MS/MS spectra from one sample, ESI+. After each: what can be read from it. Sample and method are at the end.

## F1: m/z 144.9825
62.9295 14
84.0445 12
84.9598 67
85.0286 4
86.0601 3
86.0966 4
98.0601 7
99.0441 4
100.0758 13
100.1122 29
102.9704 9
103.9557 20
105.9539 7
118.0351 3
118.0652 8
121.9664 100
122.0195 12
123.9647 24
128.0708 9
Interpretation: Likely inorganic or metal-containing ion. Estimated probability 0.80. Observed at 200 s.

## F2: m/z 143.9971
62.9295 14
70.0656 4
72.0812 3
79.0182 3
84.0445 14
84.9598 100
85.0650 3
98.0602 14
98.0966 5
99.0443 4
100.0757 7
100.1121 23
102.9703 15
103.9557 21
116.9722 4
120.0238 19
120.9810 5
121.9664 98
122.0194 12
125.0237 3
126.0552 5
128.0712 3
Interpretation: Formula: undetermined. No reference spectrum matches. Observed at 204 s.

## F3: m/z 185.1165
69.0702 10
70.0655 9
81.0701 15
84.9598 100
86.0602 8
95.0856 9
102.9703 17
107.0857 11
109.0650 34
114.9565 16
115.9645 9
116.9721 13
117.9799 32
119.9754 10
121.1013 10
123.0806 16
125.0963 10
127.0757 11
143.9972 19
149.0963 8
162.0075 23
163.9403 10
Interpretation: Ion formula probably C10H17O3+. This spectrum alone may not be enough to confirm it. Much of the strong signal is not assigned to this ion. Observed at 173 s.

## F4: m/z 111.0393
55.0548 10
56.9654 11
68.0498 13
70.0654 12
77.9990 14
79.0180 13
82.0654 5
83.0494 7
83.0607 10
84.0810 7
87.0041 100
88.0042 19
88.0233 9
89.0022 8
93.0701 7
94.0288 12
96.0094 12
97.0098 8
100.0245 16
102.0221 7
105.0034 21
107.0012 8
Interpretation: Formula: undetermined. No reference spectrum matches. Observed at 201 s.

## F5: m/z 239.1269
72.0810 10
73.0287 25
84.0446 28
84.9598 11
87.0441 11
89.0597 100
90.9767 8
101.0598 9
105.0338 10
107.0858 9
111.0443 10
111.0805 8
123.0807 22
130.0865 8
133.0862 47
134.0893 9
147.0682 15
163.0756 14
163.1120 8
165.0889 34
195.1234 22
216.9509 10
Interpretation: Small ions: 163.1120 C11H15O+, 133.0862 C6H13O3+, 130.0865 C6H12NO2+, 123.0807 C8H11O+, 111.0805 C7H11O+, 111.0443 C6H7O2+, 107.0858 C8H11+, 101.0598 C5H9O2+, 89.0597 C4H9O2+, 87.0441 C4H7O2+, 73.0287 C3H5O2+, 72.0810 C4H10N+. Possible markers: 133.0862 (polyethylene glycol unit), 89.0597 (polyethylene glycol unit). Formula: undetermined. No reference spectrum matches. Observed at 183 s.

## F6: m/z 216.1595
67.0546 5 C5H7+
69.0702 12 C5H9+
80.9480 54
81.0700 7 C6H9+
90.9766 14
93.0700 7 C7H9+
95.0855 10 C7H11+
97.0649 15 C6H9O+
107.0856 11 C8H11+
109.1014 5 C8H13+
121.1014 6 C9H13+
123.0806 7 C8H11O+
135.1172 26 C10H15+
152.1434 26 C10H18N+
153.1277 18 C10H17O+
163.1119 8 C11H15O+
170.1542 10 C10H20NO+
176.9722 6
180.1384 12 C11H18NO+
181.1224 9 C11H17O2+
198.1494 100 C11H20NO2+
199.1529 13
Interpretation: Ion C11H22NO3+, likely [M+H]+ of C11H21NO3; structure open. Estimated probability 0.86. Observed at 194 s.
Structure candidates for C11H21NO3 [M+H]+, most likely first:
17% 11-amino-11-oxoundecanoic acid, NC(=O)CCCCCCCCCC(=O)O (in silico)
83% other

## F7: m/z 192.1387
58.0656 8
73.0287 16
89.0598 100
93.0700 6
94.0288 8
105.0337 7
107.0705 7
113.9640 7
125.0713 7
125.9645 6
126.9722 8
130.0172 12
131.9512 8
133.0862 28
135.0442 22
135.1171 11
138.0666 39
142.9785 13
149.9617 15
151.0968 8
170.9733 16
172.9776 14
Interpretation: Ion formula probably C12H18NO+. Possibly formed in the source. Much of the strong signal is not assigned to this ion. Observed at 175 s.

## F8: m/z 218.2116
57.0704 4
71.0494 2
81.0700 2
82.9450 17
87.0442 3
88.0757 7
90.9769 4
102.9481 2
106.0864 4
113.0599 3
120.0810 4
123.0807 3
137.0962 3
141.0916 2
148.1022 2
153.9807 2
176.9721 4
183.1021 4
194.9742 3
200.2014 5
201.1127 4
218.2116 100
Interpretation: Ion formula C12H28NO2+; adduct and structure open. Observed at 182 s.

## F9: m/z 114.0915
55.0547 1 C4H7+
57.0339 1 C3H5O+
67.0546 1 C5H7+
68.0498 2 C4H6N+
69.0702 6 C5H9+
70.0654 3 C4H8N+
71.0294 7
71.0494 1 C4H7O+
72.0281 2
72.0810 3 C4H10N+
72.9374 10
79.0544 6 C6H7+
80.0345 2
86.0601 1 C4H8NO+
86.0714 1
86.0965 1 C5H12N+
87.0917 1
90.9477 4
96.0808 4 C6H10N+
97.0649 3 C6H9O+
104.0820 1
114.0915 100 C6H12NO+ precursor
Interpretation: Ion C6H12NO+, likely [M+H]+ of C6H11NO; structure open. Estimated probability 0.75. Observed at 169 s.
Structure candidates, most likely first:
33% Caprolactam, OC1=NCCCCC1 as [M+H]+
4% Aminocaproic acid, NCCCCCC(=O)O as [M+H-H2O]+
63% other

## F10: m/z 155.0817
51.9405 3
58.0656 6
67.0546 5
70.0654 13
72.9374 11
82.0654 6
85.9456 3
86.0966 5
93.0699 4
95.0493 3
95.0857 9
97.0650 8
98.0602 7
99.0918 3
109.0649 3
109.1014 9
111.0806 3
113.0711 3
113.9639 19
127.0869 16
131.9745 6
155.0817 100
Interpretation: Ion formula C7H11N2O2+; adduct and structure open. Observed at 191 s.

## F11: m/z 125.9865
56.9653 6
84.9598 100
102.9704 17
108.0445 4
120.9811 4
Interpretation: Likely calcium adduct ion: CaC3H4NO2+. Estimated probability 0.65. Observed at 200 s.

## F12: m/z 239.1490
73.0287 30 C3H5O2+
83.0856 12 C6H11+
84.0445 32
89.0598 100 C4H9O2+
90.9768 16
109.1015 17 C8H13+
111.0442 12 C6H7O2+
111.0809 11 C7H11O+
113.0599 14 C6H9O2+
121.1015 17 C9H13+
123.0807 82 C8H11O+
130.0866 32
133.0863 55 C6H13O3+
146.0604 45
147.0683 29
153.0908 11 C9H13O2+
163.0755 19
165.0887 16
181.1222 14
195.1234 28 C8H19O5+
203.1064 12
216.9508 11
Interpretation: Ion C10H23O6+, likely [M+H]+ of C10H22O6; structure open. Estimated probability 0.74. Observed at 191 s.
Structure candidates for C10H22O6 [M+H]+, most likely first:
41% pentaethylene glycol, OCCOCCOCCOCCOCCO
3% 4-[2-[2-(2-hydroxyethoxy)ethoxy]ethoxy]butane-1,3-diol, OCCOCCOCCOCC(O)CCO
56% other

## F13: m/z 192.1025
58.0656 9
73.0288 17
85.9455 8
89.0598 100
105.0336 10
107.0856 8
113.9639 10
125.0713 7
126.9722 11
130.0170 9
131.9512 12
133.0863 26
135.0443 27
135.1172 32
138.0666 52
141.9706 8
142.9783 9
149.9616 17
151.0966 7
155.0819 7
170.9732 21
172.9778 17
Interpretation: Small ions: 138.0666 C6H8N3O+, 125.0713 C6H9N2O+, 107.0856 C8H11+, 73.0288 C3H5O2+, 58.0656 C3H8N+. Formula: undetermined. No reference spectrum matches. Observed at 195 s.

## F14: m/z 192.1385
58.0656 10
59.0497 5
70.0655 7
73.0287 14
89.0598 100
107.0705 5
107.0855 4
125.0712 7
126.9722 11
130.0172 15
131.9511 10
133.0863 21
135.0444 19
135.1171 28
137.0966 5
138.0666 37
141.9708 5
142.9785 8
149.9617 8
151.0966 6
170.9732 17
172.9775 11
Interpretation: Ion formula probably C12H18NO+. This ion alone may not settle the call. Much of the strong signal is not assigned to this ion. Observed at 207 s.

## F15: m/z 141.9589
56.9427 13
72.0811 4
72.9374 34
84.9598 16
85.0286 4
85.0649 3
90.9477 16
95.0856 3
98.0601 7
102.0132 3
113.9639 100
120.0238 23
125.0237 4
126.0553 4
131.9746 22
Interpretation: Likely inorganic or metal-containing ion. Estimated probability 0.80. Observed at 182 s.

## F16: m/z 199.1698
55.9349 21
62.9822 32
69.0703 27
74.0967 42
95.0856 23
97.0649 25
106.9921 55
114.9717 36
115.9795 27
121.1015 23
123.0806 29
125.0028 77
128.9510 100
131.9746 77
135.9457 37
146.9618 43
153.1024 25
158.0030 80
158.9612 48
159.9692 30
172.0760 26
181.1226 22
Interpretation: Small ions: 97.0649 C6H9O+, 95.0856 C7H11+, 69.0703 C5H9+. Formula: undetermined. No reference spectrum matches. Observed at 191 s.

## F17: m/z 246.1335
64.9778 13
70.0654 16
81.0700 11 C6H9+
86.0966 8
90.9767 14
107.0857 8 C8H11+
109.0649 60 C7H9O+
111.0441 9 C6H7O2+
120.0810 14
123.0806 13 C8H11O+
123.1169 8 C9H15+
124.0872 100
135.0809 12 C9H11O+
141.0912 8 C8H13O2+
169.0860 67 C9H13O3+
170.0897 8
175.1119 12
181.0972 11
193.1227 25
211.1330 12
224.9278 9
229.1071 9 C11H17O5+
Interpretation: Ion C11H20NO5+, likely [M+NH4]+ of C11H16O5; structure open. Estimated probability 0.94. Observed at 183 s.

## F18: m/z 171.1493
55.0548 20 C4H7+
69.0704 23 C5H9+
72.0447 56 C3H6NO+
72.0811 14 C4H10N+
83.0857 27 C6H11+
86.0602 25 C4H8NO+
88.9527 39
89.0711 76 C3H9N2O+
93.0701 22 C7H9+
107.0857 19 C8H11+
109.1014 29 C8H13+
111.0806 49 C7H11O+
122.0195 14
125.0965 35 C8H13O+
126.0553 43
130.9667 57
139.0185 17
143.0819 14
148.0189 14
148.9773 54
150.0143 19
171.1494 100 C9H19N2O+ precursor
Interpretation: Ion formula probably C9H19N2O+. Estimated probability 0.59. Observed at 187 s.

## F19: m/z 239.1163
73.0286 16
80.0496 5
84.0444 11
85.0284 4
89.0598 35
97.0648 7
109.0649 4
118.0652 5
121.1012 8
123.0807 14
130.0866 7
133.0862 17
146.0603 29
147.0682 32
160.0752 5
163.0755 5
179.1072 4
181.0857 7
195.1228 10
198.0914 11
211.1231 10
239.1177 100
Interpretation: Small ions: 133.0862 C6H13O3+, 130.0866 C6H12NO2+, 123.0807 C8H11O+, 121.1012 C9H13+, 118.0652 C8H8N+, 109.0649 C7H9O+, 97.0648 C6H9O+, 89.0598 C4H9O2+, 84.0444 C4H6NO+, 80.0496 C5H6N+, 73.0286 C3H5O2+. Possible markers: 133.0862 (polyethylene glycol unit), 89.0598 (polyethylene glycol unit), 84.0444 (glutamate or glutamine fragment). Formula: undetermined. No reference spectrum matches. Observed at 192 s.

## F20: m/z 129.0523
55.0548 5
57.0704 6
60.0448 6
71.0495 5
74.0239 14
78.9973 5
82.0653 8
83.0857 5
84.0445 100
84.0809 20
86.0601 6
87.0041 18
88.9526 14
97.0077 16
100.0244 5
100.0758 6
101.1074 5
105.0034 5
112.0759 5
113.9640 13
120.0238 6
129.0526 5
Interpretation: Small ions: 84.0445 C4H6NO+, 74.0239 C2H4NO2+, 60.0448 C2H6NO+, 57.0704 C4H9+. Possible markers: 84.0445 (glutamate or glutamine fragment). Formula: undetermined. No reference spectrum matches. Observed at 208 s.

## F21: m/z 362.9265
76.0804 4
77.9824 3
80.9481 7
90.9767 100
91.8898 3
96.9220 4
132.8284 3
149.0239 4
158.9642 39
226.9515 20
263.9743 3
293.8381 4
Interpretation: Likely inorganic or metal-containing ion. Estimated probability 0.80. Observed at 198 s.

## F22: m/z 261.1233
58.0656 8 C3H8N+
70.0655 51 C4H8N+
80.9480 17
86.0602 21 C4H8NO+
90.9767 72
97.0650 10 C6H9O+
98.0602 11 C5H8NO+
99.0807 8 C6H11O+
101.0598 10 C5H9O2+
107.0492 16 C7H7O+
114.0552 7 C5H8NO2+
120.0810 61 C8H10N+
123.0804 11 C8H11O+
136.0760 64 C8H10NO+
149.0238 8 C8H5O3+
169.0863 17 C9H13O3+
185.0803 8
197.1283 14
198.1495 22
230.1839 7
233.1286 17 C13H17N2O2+
261.1233 100 C14H17N2O3+ precursor
Interpretation: Ion formula C14H17N2O3+; adduct and structure open. Estimated probability 0.94. Observed at 195 s.

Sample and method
Run details: a blank or control run
